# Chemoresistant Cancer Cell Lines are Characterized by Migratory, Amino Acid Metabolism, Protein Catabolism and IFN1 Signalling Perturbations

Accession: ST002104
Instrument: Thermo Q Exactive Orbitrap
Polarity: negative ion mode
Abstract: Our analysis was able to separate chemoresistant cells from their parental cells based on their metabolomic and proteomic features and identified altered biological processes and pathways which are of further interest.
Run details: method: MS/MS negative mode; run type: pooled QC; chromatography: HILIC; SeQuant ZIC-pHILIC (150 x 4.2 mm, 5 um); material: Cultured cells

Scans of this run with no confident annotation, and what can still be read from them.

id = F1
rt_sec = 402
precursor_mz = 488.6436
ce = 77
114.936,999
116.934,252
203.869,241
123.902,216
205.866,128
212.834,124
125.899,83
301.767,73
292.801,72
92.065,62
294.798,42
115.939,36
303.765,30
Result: Likely inorganic or metal-containing ion. Confidence 0.80. The spectrum may be mixed.

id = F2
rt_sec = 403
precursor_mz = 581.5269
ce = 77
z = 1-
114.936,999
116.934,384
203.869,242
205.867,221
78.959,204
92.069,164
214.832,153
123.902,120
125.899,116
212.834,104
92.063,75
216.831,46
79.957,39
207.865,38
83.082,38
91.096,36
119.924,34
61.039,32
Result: Likely inorganic or metal-containing ion. Confidence 0.80.

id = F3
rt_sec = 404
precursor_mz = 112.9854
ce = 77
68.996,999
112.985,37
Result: Tentatively Trifluoroacetic acid, O=C(O)C(F)(F)F (C2HF3O2, [M-H]-). Likely class: Carboxylic acids and derivatives. Confidence 0.60.
Peak formulas, by exact mass: 68.996: CF3- loss of CO2; 112.985: precursor
Chance of each structure for C2HF3O2 [M-H]-: Trifluoroacetic acid, O=C(O)C(F)(F)F (60%); 2,2-difluoro-2-hydroxyacetyl fluoride, O=C(F)C(O)(F)F (7%); 3,3,4-trifluorodioxetane, FC1OOC1(F)F (4%); not listed (29%)

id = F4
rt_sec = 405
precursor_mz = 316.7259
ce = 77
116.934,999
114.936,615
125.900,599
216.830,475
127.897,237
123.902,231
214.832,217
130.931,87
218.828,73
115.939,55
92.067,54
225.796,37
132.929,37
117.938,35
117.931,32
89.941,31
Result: Likely inorganic or metal-containing ion. Confidence 0.80.

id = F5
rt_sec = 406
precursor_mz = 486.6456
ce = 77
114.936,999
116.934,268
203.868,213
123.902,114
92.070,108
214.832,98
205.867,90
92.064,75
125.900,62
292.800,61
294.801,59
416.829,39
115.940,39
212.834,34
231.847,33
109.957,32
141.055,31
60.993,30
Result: Likely inorganic or metal-containing ion. Confidence 0.80. The spectrum may be mixed.

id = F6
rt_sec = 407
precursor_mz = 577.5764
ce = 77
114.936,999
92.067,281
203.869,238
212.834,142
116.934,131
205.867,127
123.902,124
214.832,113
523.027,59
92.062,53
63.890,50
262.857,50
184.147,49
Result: Likely inorganic or metal-containing ion. Confidence 0.65.

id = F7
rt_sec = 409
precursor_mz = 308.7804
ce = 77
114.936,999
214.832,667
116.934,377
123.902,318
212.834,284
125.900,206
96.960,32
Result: Likely inorganic or metal-containing ion. Confidence 0.80.

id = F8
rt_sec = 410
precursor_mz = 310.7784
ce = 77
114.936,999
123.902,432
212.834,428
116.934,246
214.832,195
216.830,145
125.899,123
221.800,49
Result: Likely inorganic or metal-containing ion. Confidence 0.80. The spectrum may be mixed.

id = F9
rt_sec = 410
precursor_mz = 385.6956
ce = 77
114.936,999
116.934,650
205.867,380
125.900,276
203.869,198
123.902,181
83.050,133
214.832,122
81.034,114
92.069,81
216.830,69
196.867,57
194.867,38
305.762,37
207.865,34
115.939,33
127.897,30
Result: Likely inorganic or metal-containing ion. Confidence 0.80.

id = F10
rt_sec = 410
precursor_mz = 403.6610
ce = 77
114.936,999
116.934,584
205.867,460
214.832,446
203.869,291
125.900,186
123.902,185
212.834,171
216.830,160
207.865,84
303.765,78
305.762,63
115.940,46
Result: Likely inorganic or metal-containing ion. Confidence 0.80.

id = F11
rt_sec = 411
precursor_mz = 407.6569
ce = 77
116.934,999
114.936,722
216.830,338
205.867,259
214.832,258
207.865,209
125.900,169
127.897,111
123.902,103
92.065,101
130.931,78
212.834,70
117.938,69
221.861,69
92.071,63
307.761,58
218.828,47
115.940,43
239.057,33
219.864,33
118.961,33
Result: Likely inorganic or metal-containing ion. Confidence 0.80.

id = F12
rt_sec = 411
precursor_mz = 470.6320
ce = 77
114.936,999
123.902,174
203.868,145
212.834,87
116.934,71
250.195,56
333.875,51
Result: Likely inorganic or metal-containing ion. Confidence 0.80.

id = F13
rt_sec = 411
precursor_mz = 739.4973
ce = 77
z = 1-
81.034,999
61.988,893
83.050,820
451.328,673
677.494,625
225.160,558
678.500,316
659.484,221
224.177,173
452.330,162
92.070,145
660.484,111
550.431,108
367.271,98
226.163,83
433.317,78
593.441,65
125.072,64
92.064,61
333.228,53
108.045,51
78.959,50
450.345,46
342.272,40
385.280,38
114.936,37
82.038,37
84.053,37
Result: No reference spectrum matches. No formula scored well.

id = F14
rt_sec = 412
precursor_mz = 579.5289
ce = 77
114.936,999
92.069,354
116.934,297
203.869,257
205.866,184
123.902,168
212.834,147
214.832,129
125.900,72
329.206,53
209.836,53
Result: Likely inorganic or metal-containing ion. Confidence 0.80.

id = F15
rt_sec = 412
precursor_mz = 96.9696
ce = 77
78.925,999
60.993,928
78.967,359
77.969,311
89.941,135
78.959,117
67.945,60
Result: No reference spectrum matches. No formula scored well. Mass differences fit H2O to 78.959, HCl to 60.993.
